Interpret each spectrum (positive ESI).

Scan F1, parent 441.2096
data = [(121.062, 26), (123.042, 100), (123.083, 21), (135.119, 20), (137.058, 67), (165.054, 40, "C7H10NaO3+"), (177.089, 25, "C9H14NaO2+"), (179.068, 49, "C8H12NaO3+"), (179.106, 23), (180.074, 19), (181.084, 83, "C8H14NaO3+"), (183.061, 47), (193.083, 48), (195.099, 69, "C9H16NaO3+"), (197.079, 58, "C8H14NaO4+"), (209.079, 71), (211.093, 19), (213.109, 20), (221.114, 29), (223.095, 41, "C10H16NaO4+"), (235.134, 22, "C14H19O3+"), (237.112, 98, "C11H18NaO4+"), (237.146, 46), (249.113, 22), (251.125, 77), (251.162, 19), (253.104, 25), (253.143, 28, "C12H22NaO4+ (loss of C8H12O5)"), (255.119, 64), (267.121, 36, "C12H20NaO5+ (loss of C8H14O4)"), (279.160, 18, "C16H23O4+ (loss of C4H11NaO5)"), (283.116, 21, "C12H20NaO6+ (loss of C8H14O3)"), (295.151, 25), (311.181, 19), (325.166, 25, "C17H25O6+ (loss of C3H9NaO3)"), (439.224, 32)]
Best ion formula, uncertain: C20H34NaO9+. A better scan would help confirm this. Confidence 0.77. Retention 7.1 min.

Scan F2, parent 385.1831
data = [(99.047, 6), (109.103, 9), (111.046, 7), (121.063, 37, "C6H10NaO+"), (123.042, 67), (125.022, 9, "C4H6NaO3+"), (137.057, 25), (138.068, 19, "C8H10O2+•"), (139.075, 11, "C8H11O2+"), (155.069, 7, "C6H12NaO3+"), (164.083, 11, "C10H12O2+•"), (165.054, 8), (177.087, 8), (179.069, 13, "C8H12NaO3+"), (179.105, 10, "C9H16NaO2+"), (181.082, 39), (183.063, 45), (193.087, 8, "C11H13O3+ (loss of C6H17NaO5)"), (195.102, 14), (197.081, 21, "C10H13O4+ (loss of C7H17NaO4)"), (197.115, 7), (198.086, 6), (209.080, 14), (221.114, 7), (223.095, 10, "C10H16NaO4+ (loss of C7H14O4)"), (225.075, 9, "C9H14NaO5+ (loss of C8H16O3)"), (237.111, 31, "C11H18NaO4+ (loss of C6H12O4)"), (251.088, 7), (253.108, 15), (255.121, 100, "C11H20NaO5+ (loss of C6H10O3)"), (256.128, 11), (295.158, 8), (311.148, 8, "C14H24NaO6+ (loss of C3H6O2)"), (383.205, 11), (383.255, 7), (385.184, 18, "C17H30NaO8+ precursor")]
Best ion formula, uncertain: C17H30NaO8+. Confidence 0.60. Retention 7.3 min.

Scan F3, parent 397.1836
data = [(109.106, 9), (121.062, 25, "C6H10NaO+"), (123.042, 34), (125.021, 10, "C4H6NaO3+"), (134.096, 14), (137.058, 15), (163.075, 15), (163.148, 8, "C12H19+"), (164.081, 12), (165.052, 21, "C7H10NaO3+"), (165.089, 9, "C8H14NaO2+"), (177.092, 18, "C11H13O2+"), (179.070, 16), (179.103, 10), (181.085, 23, "C8H14NaO3+"), (183.064, 22, "C7H12NaO4+"), (193.085, 22, "C9H14NaO3+"), (195.099, 19), (205.082, 9), (207.099, 28), (209.079, 60), (223.095, 26, "C10H16NaO4+ (loss of C8H14O4)"), (225.076, 10, "C11H13O5+ (loss of C7H17NaO3)"), (233.116, 10, "C12H18NaO3+ (loss of C6H12O5)"), (235.134, 10, "C14H19O3+ (loss of C4H11NaO5)"), (237.111, 40, "C11H18NaO4+ (loss of C7H12O4)"), (253.107, 12), (267.122, 33, "C12H20NaO5+ (loss of C6H10O3)"), (279.122, 18, "C13H20NaO5+ (loss of C5H10O3)"), (283.115, 11), (309.133, 9, "C14H22NaO6+ (loss of C4H8O2)"), (394.347, 100), (395.169, 20), (395.207, 27), (395.352, 82), (397.183, 27, "C18H30NaO8+ precursor")]
Best ion formula, uncertain: C18H30NaO8+. A better scan would help confirm this. Confidence 0.75. Retention 7.3 min.

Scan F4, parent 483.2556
data = [(121.061, 24), (122.097, 32), (123.042, 100), (137.058, 67), (155.071, 16, "C8H11O3+"), (165.089, 22, "C8H14NaO2+"), (177.090, 25, "C9H14NaO2+"), (179.069, 33, "C8H12NaO3+"), (179.105, 24, "C9H16NaO2+"), (181.084, 65, "C8H14NaO3+"), (183.060, 18), (193.084, 16, "C9H14NaO3+"), (195.100, 21, "C9H16NaO3+"), (197.080, 22, "C8H14NaO4+"), (209.079, 59), (221.115, 21), (223.095, 44, "C10H16NaO4+"), (235.131, 26, "C12H20NaO3+"), (237.109, 76), (238.115, 20), (251.124, 31), (253.106, 32, "C11H18NaO5+"), (253.143, 30, "C12H22NaO4+"), (255.123, 39, "C13H19O5+"), (267.118, 22), (277.139, 36), (285.135, 15, "C14H21O6+ (loss of C9H19NaO3)"), (293.134, 16), (295.153, 43, "C14H24NaO5+ (loss of C9H16O4)"), (309.135, 17), (309.167, 16), (311.147, 23, "C14H24NaO6+ (loss of C9H16O3)"), (351.179, 23, "C17H28NaO6+ (loss of C6H12O3)"), (353.195, 19, "C17H30NaO6+ (loss of C6H10O3)"), (481.246, 27), (483.256, 38, "C23H40NaO9+ precursor")]
Best ion formula, uncertain: C23H40NaO9+. A better scan would help confirm this. Confidence 0.56. Retention 7.3 min.

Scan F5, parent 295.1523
data = [(111.078, 10, "C5H12NaO+ (loss of C9H12O4)"), (121.062, 13, "C6H10NaO+ (loss of C8H14O4)"), (123.043, 20), (123.079, 14, "C6H12NaO+ (loss of C8H12O4)"), (137.056, 8), (137.082, 6, "C5H13O4+ (loss of C9H11NaO)"), (148.074, 7), (158.107, 8), (165.087, 10), (179.070, 100, "C8H12NaO3+ (loss of C6H12O2)"), (179.106, 6, "C9H16NaO2+ (loss of C5H8O3)"), (180.070, 7), (181.085, 7, "C8H14NaO3+ (loss of C6H10O2)"), (183.064, 10, "C7H12NaO4+ (loss of C7H12O)"), (191.107, 7), (195.100, 24, "C9H16NaO3+ (loss of C5H8O2)"), (206.091, 6), (207.097, 22), (221.082, 7), (221.118, 10, "C13H17O3+ (loss of CH7NaO2)"), (223.093, 10), (235.096, 14, "C11H16NaO4+ (loss of C3H8O)"), (235.133, 25, "C12H20NaO3+ (loss of C2H4O2)"), (236.133, 8), (237.111, 77, "C11H18NaO4+ (loss of C3H6O)"), (238.115, 7), (254.285, 7), (265.106, 6, "C12H18NaO5+ (loss of C2H6)"), (276.128, 6), (277.145, 7), (293.137, 37), (293.176, 27), (295.152, 33, "C14H24NaO5+ precursor")]
Best ion formula, uncertain: C14H24NaO5+. Confidence 0.80. Retention 7.5 min.
Structure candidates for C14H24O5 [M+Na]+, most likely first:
1,2-bis[(4S)-2,2-dimethyl-1,3-dioxolan-4-yl]but-3-en-2-ol, C=CC(O)(CC1COC(C)(C)O1)C1COC(C)(C)O1, p=0.16
other, p=0.84

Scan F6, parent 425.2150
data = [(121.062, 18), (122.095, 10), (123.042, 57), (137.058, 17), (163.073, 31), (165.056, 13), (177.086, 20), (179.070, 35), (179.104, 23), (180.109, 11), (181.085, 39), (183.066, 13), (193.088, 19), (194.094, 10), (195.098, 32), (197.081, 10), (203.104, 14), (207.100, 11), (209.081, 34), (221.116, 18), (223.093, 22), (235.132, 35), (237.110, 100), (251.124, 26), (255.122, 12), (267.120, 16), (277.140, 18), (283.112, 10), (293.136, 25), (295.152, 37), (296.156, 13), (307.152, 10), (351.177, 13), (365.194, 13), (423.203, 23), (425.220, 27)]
Likely formula C20H34O8 ([M+Na]+, ion C20H34NaO8+). Retention 7.7 min.

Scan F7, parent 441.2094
data = [(121.064, 25), (122.097, 15), (123.043, 100), (124.048, 14), (137.059, 44), (138.067, 21), (139.074, 19, "C6H12NaO2+"), (164.084, 16, "C10H12O2+•"), (165.052, 16, "C7H10NaO3+"), (165.090, 18, "C8H14NaO2+"), (177.088, 38), (179.068, 36, "C8H12NaO3+"), (179.107, 25, "C11H15O2+"), (181.084, 47, "C8H14NaO3+"), (183.061, 19), (193.084, 38, "C9H14NaO3+"), (195.101, 40, "C9H16NaO3+"), (197.080, 28, "C8H14NaO4+"), (209.080, 45), (223.097, 28, "C12H15O4+"), (235.131, 24, "C12H20NaO3+"), (237.108, 55), (237.148, 41, "C12H22NaO3+"), (239.093, 20, "C12H15O5+"), (251.086, 23), (251.128, 47, "C12H20NaO4+ (loss of C8H14O5)"), (253.106, 24, "C11H18NaO5+ (loss of C9H16O4)"), (255.120, 48), (267.118, 17), (293.141, 19), (295.152, 24, "C14H24NaO5+ (loss of C6H10O4)"), (309.166, 20), (311.153, 21), (438.408, 19), (439.230, 28), (441.215, 26, "C20H34NaO9+ precursor")]
Likely formula C20H34O9 ([M+Na]+, ion C20H34NaO9+). A better scan would help confirm this. Confidence 0.71. Retention 7.7 min.

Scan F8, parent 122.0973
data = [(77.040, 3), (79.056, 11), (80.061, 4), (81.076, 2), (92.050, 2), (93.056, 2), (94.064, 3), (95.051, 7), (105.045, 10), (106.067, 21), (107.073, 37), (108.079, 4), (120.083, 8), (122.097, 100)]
Best ion formula, uncertain: C8H12N+. A better scan would help confirm this. Retention 7.8 min.

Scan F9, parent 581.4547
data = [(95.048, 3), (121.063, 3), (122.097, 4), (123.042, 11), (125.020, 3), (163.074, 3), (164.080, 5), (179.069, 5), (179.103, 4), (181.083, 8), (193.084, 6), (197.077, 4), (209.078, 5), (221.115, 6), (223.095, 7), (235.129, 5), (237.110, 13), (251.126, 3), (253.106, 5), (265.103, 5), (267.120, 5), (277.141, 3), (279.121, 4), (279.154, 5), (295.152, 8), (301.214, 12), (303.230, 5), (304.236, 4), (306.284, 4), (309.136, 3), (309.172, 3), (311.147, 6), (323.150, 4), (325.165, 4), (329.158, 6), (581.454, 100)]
Best ion formula, uncertain: C36H62NaO4+. This ion alone may not settle the call. Retention 7.8 min.

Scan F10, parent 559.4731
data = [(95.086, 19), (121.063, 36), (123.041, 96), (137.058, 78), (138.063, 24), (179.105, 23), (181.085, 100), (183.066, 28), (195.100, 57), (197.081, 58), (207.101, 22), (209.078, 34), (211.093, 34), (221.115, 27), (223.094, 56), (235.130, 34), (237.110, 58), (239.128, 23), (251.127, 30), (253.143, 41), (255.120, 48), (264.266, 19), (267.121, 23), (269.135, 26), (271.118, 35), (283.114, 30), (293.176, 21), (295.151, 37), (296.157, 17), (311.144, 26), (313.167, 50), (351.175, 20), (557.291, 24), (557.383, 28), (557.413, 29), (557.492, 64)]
Best ion formula, uncertain: C36H63O4+. A better scan would help confirm this. Some main peaks are unassigned, so the spectrum may be mixed. Retention 7.8 min.

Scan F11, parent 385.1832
data = [(121.062, 24, "C6H10NaO+"), (123.041, 70), (125.022, 10, "C4H6NaO3+"), (137.057, 25), (137.096, 8), (138.064, 11), (163.073, 12, "C8H12NaO2+"), (164.081, 11), (165.087, 6), (167.033, 7, "C6H8NaO4+"), (179.070, 30, "C8H12NaO3+"), (179.104, 17), (181.085, 47, "C8H14NaO3+"), (183.063, 45, "C7H12NaO4+"), (184.067, 6), (193.083, 6), (195.100, 26, "C9H16NaO3+ (loss of C8H14O5)"), (197.079, 17, "C8H14NaO4+ (loss of C9H16O4)"), (197.117, 5), (207.100, 7, "C10H16NaO3+ (loss of C7H14O5)"), (221.116, 15, "C11H18NaO3+ (loss of C6H12O5)"), (223.094, 18, "C10H16NaO4+ (loss of C7H14O4)"), (225.074, 14, "C9H14NaO5+ (loss of C8H16O3)"), (237.112, 14, "C11H18NaO4+ (loss of C6H12O4)"), (251.122, 9), (253.105, 18), (253.144, 9, "C14H21O4+ (loss of C3H9NaO4)"), (255.122, 100, "C11H20NaO5+ (loss of C6H10O3)"), (256.124, 16), (265.140, 7), (267.123, 5, "C12H20NaO5+ (loss of C5H10O3)"), (281.109, 6), (293.168, 5), (295.162, 8), (311.147, 9, "C14H24NaO6+ (loss of C3H6O2)"), (383.170, 9)]
Best ion formula, uncertain: C17H30NaO8+. Confidence 0.60. Retention 8.0 min.

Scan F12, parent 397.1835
data = [(121.062, 35), (123.043, 22), (124.047, 28), (137.058, 36), (147.119, 12), (163.071, 17), (165.050, 13), (179.071, 34, "C10H11O3+"), (179.105, 31, "C9H16NaO2+"), (180.077, 22), (181.087, 36, "C10H13O3+"), (191.070, 22, "C9H12NaO3+"), (193.087, 32, "C11H13O3+"), (195.098, 30), (197.081, 37), (205.085, 29, "C10H14NaO3+ (loss of C8H16O5)"), (207.097, 39), (209.080, 100), (219.140, 13), (221.114, 15), (223.097, 56, "C12H15O4+ (loss of C6H15NaO4)"), (225.074, 27, "C9H14NaO5+ (loss of C9H16O3)"), (237.111, 39, "C11H18NaO4+ (loss of C7H12O4)"), (241.108, 12, "C12H17O5+ (loss of C6H13NaO3)"), (255.122, 17, "C11H20NaO5+ (loss of C7H10O3)"), (265.113, 16), (267.121, 75, "C12H20NaO5+ (loss of C6H10O3)"), (269.139, 14, "C14H21O5+ (loss of C4H9NaO3)"), (281.101, 17, "C12H18NaO6+ (loss of C6H12O2)"), (309.171, 32, "C17H25O5+ (loss of CH5NaO3)"), (335.181, 15), (337.164, 18, "C16H26NaO6+ (loss of C2H4O2)"), (379.314, 14), (395.164, 13), (395.202, 36), (397.188, 35, "C18H30NaO8+ precursor")]
Likely formula C18H30O8 ([M+Na]+, ion C18H30NaO8+). A better scan would help confirm this. Confidence 0.81. Retention 8.1 min.

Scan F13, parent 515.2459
data = [(121.064, 21), (123.042, 100), (137.058, 52), (153.055, 19, "C8H9O3+"), (177.089, 27, "C9H14NaO2+"), (179.069, 27, "C8H12NaO3+"), (179.107, 19, "C11H15O2+"), (181.084, 58, "C8H14NaO3+"), (183.062, 26), (193.084, 27, "C9H14NaO3+"), (195.099, 66, "C9H16NaO3+"), (197.079, 51, "C8H14NaO4+"), (209.080, 61), (211.095, 20, "C9H16NaO4+"), (221.114, 17), (223.094, 55), (235.131, 18, "C12H20NaO3+"), (237.111, 73, "C11H18NaO4+"), (237.148, 18, "C12H22NaO3+"), (239.091, 18, "C10H16NaO5+"), (251.126, 22, "C12H20NaO4+"), (253.108, 25, "C13H17O5+"), (253.140, 26), (255.120, 52), (263.126, 16, "C13H20NaO4+"), (267.120, 33), (269.136, 33), (295.156, 22, "C16H23O5+"), (311.146, 22), (311.185, 17, "C15H28NaO5+"), (323.147, 17, "C15H24NaO6+ (loss of C8H16O5)"), (325.166, 19, "C17H25O6+ (loss of C6H15NaO5)"), (329.163, 18), (385.181, 22), (513.272, 27), (513.318, 20)]
Best ion formula, uncertain: C23H40NaO11+. A better scan would help confirm this. Confidence 0.71. Retention 8.1 min.

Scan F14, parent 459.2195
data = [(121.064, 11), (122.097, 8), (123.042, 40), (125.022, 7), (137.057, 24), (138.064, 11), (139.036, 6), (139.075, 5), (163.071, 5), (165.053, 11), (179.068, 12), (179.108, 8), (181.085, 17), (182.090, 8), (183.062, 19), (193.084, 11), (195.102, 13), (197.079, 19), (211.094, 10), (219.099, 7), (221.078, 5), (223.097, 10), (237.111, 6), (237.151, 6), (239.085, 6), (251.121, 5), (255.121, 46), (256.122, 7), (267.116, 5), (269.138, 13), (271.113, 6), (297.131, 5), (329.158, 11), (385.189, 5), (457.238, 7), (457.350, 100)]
Likely magnesium adduct ion: MgC16H38N3O8Cl+. Confidence 0.85. Retention 8.2 min.

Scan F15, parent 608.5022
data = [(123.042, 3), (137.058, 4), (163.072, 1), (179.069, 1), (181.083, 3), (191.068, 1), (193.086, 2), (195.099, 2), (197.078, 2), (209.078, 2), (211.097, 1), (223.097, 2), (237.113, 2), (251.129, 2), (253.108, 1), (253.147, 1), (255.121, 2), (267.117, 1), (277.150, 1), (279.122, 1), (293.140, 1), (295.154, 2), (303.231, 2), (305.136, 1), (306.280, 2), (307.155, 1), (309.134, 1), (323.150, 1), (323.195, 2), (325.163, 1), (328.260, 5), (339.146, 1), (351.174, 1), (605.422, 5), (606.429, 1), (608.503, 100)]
Best ion formula, uncertain: C38H67NNaO3+. This ion alone may not settle the call. Retention 8.2 min.

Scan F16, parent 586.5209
data = [(123.043, 7), (137.057, 4), (181.085, 8), (183.061, 3), (195.102, 3), (197.081, 4), (209.079, 4), (211.095, 2), (237.112, 3), (245.226, 2), (251.127, 2), (255.118, 2), (306.281, 100, "C20H36NO+"), (307.284, 22), (308.292, 2), (313.163, 3), (324.292, 18, "C20H38NO2+"), (325.296, 8), (329.156, 4), (341.159, 5), (583.471, 3), (584.480, 2)]
Likely formula C38H67NO3 ([M+H]+, ion C38H68NO3+). A better scan would help confirm this. Confidence 0.86. Retention 8.2 min.
Structure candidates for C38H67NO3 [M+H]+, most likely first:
CCCCCC=CCC=CCCCCCCCC(=O)NCCOC(=O)CCCCCCCC=CCC=CCCCCC (in silico), p=0.14
CCCCCC=CCC=CCCCCCCCC(=O)N(CCO)C(=O)CCCCCCCC=CCC=CCCCCC, p=0.11
other, p=0.75

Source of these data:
Source: Plenodomus chelidonii
Mass spectrometer: impact HD
Preparation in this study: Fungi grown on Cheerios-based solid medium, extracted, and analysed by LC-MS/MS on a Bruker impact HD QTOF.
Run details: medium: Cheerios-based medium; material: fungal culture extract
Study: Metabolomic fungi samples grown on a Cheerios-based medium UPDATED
